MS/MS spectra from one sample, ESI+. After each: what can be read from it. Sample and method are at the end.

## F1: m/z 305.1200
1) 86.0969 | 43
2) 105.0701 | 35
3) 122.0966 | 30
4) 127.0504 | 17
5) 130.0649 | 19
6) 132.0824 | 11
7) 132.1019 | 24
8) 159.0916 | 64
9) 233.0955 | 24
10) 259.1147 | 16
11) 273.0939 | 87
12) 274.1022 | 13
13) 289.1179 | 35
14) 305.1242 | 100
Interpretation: Precursor loses CH4O to 273.0939, CH2O2 to 259.1147. Low-mass fragments fit 105.0701 C8H9+, 86.0969 C5H12N+. Elutes at 52 s.

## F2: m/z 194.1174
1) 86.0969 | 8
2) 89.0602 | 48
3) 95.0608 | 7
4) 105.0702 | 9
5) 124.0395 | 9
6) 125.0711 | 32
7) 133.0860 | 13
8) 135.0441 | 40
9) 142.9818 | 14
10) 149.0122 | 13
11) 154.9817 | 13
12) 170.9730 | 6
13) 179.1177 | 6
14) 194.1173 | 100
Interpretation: Ion C11H16NO2+, likely [M+H]+ of C11H15NO2; structure open. Elutes at 52 s.
Peaks: 194.1173 = C11H16NO2+ (precursor); 135.0441 = C8H7O2+ (loss of C3H9N); 124.0395 = C6H6NO2+ (loss of C5H10); 105.0702 = C8H9+ (loss of C3H7NO2); 86.0969 = C5H12N+

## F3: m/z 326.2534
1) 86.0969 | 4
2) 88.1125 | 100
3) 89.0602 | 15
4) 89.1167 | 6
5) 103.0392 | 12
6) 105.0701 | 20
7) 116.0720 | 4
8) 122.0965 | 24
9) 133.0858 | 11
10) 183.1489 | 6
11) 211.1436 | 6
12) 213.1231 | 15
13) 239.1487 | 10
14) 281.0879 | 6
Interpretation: Best ion formula, uncertain: C15H36NO6+. This spectrum alone may not be enough to confirm it. Elutes at 52 s.
Peaks: 239.1487 = C10H23O6+ (loss of C5H13N); 105.0701 = C8H9+; 103.0392 = C4H7O3+; 89.0602 = C4H9O2+

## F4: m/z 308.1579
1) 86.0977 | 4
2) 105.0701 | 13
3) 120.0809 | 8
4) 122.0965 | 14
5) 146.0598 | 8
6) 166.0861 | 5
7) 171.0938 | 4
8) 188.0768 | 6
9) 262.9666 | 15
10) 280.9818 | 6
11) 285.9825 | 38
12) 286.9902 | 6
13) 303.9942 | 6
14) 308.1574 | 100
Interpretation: Low-mass fragments fit 122.0965 C8H12N+, 120.0809 C8H10N+, 105.0701 C8H9+. Elutes at 52 s.

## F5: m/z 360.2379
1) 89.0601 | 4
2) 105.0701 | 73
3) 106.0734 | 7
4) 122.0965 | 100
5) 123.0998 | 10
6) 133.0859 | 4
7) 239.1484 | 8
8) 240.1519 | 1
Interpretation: Best ion formula, uncertain: C18H34NO6+. Elutes at 53 s.
Peaks: 239.1484 = C10H23O6+; 105.0701 = C8H9+

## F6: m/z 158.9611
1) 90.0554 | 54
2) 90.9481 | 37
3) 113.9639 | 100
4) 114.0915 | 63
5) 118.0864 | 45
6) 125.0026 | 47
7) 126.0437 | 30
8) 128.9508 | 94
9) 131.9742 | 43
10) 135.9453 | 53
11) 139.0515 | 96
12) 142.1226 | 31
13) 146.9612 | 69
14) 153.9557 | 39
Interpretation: Reads as inorganic or metal-containing ion. Elutes at 54 s.

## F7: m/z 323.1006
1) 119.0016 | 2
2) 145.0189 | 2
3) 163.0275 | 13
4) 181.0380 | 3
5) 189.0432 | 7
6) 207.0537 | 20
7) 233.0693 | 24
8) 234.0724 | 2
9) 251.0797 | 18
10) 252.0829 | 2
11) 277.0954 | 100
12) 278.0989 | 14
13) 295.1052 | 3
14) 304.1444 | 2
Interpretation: Reads as metal adduct ion. Elutes at 57 s.

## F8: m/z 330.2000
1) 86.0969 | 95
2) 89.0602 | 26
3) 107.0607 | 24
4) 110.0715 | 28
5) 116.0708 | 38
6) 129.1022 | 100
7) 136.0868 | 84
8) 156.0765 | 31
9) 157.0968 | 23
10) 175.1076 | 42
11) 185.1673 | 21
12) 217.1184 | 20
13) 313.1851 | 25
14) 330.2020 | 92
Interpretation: Low-mass fragments fit 136.0868 C7H10N3+, 116.0708 C5H10NO2+, 107.0607 C6H7N2+, 89.0602 C4H9O2+, 86.0969 C5H12N+. Elutes at 60 s.

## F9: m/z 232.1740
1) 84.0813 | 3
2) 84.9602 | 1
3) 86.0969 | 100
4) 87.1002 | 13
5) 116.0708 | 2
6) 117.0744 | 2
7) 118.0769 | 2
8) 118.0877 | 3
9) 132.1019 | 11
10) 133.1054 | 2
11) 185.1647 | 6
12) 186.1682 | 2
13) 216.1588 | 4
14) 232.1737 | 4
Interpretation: Ion C11H23N2O3+, likely [M+H]+ of C11H22N2O3; structure open. Class: Carboxylic acids and derivatives. What was isolated is the M+1 isotope of that ion. Elutes at 61 s.

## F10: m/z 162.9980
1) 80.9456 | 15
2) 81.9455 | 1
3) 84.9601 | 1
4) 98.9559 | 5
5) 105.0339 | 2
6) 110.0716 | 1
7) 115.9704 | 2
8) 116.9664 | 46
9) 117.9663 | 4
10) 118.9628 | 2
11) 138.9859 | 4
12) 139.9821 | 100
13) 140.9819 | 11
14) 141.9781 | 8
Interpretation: Reads as inorganic or metal-containing ion. Elutes at 62 s.

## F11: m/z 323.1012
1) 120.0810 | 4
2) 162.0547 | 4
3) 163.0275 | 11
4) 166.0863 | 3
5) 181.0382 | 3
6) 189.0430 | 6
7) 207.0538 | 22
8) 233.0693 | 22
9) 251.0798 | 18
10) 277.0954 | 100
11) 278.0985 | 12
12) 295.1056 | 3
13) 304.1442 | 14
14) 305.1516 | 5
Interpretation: Reads as metal adduct ion. Elutes at 62 s.

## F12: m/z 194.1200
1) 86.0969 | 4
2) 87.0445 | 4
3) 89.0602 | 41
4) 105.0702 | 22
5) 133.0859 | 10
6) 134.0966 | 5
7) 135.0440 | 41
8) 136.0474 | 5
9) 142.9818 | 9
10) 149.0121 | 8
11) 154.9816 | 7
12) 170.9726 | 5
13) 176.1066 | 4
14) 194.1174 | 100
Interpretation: Ion C11H16NO2+, likely [M+H]+ of C11H15NO2; structure open. Elutes at 64 s.
Peaks: 194.1174 = C11H16NO2+ (precursor); 176.1066 = C11H14NO+ (loss of H2O); 135.0440 = C8H7O2+ (loss of C3H9N); 134.0966 = C9H12N+ (loss of C2H4O2); 105.0702 = C8H9+ (loss of C3H7NO2); 87.0445 = C4H7O2+; 86.0969 = C5H12N+

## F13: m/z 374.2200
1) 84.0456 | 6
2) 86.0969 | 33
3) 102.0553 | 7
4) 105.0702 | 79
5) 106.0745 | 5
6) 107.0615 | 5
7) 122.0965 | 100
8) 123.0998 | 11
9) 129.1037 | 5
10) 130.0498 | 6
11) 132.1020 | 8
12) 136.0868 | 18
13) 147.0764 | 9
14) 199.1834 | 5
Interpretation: Low-mass fragments fit 147.0764 C5H11N2O3+, 136.0868 C7H10N3+, 130.0498 C5H8NO3+, 122.0965 C8H12N+, 105.0702 C8H9+, 102.0553 C4H8NO2+, 86.0969 C5H12N+. Elutes at 64 s.

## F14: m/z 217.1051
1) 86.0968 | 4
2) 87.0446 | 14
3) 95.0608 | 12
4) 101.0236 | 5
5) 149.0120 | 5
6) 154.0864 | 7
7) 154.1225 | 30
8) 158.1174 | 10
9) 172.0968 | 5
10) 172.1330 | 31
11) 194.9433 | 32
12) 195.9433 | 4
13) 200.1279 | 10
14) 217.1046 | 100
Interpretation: Reads as inorganic or metal-containing ion. A better scan would help confirm this. Elutes at 66 s.

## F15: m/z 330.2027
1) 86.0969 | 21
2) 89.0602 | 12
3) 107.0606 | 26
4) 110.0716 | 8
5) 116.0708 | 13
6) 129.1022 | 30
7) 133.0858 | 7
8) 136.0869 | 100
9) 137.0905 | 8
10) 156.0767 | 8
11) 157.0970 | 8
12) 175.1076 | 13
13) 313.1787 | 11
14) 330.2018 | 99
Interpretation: Best ion formula, uncertain: C15H28N3O5+. This spectrum alone may not be enough to confirm it. Elutes at 67 s.
Peaks: 330.2018 = C15H28N3O5+ (precursor); 175.1076 = C7H15N2O3+; 157.0970 = C7H13N2O2+; 156.0767 = C6H10N3O2+; 136.0869 = C7H10N3+; 129.1022 = C6H13N2O+; 116.0708 = C5H10NO2+; 110.0716 = C5H8N3+; 107.0606 = C6H7N2+; 89.0602 = C4H9O2+; 86.0969 = C5H12N+

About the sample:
Organism: Homo sapiens
Instrument: Q Exactive
Preparation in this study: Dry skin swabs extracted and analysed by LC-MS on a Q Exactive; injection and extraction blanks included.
Material: skin swab, left hip (dry swab)
Clinical group: post rupture
Time: 10 days since placement
Data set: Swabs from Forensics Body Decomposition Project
Keywords: Corpse, Swab, Decomposition
